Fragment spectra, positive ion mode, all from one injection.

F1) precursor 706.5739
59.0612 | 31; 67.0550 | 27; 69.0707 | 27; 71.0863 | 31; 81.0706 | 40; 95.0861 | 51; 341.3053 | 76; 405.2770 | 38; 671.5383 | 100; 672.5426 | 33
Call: Neutral losses: H2O + NH3 to 671.5383. Fragments with one fitting formula: 95.0861 C7H11+, 81.0706 C6H9+, 71.0863 C5H11+, 69.0707 C5H9+, 67.0550 C5H7+, 59.0612 C2H7N2+. Formula: undetermined. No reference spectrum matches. Eluted at 13.6 min.

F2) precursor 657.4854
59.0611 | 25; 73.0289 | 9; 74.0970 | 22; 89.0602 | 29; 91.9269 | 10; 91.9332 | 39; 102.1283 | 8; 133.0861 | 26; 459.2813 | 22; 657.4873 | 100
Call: Tentative composition C39H70KO5+. This ion alone may not settle the call. Eluted at 13.6 min.

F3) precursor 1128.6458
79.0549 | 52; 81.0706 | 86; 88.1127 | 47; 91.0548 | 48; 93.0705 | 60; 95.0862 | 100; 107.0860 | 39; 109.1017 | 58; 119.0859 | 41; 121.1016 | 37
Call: Fragments with one fitting formula: 121.1016 C9H13+, 119.0859 C9H11+, 109.1017 C8H13+, 107.0860 C8H11+, 95.0862 C7H11+, 93.0705 C7H9+, 91.0548 C7H7+, 88.1127 C5H14N+, 81.0706 C6H9+, 79.0549 C6H7+. Formula: undetermined. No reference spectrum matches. Eluted at 13.6 min.

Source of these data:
Organism or sample type: Homo sapiens
Instrument: Q-Exactive
Preparation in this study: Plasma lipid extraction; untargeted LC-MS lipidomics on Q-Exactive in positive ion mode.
Sample metadata: material: plasma; method: positive mode LC-MS, Q-Exactive; clinical group: early-stage lung cancer
Data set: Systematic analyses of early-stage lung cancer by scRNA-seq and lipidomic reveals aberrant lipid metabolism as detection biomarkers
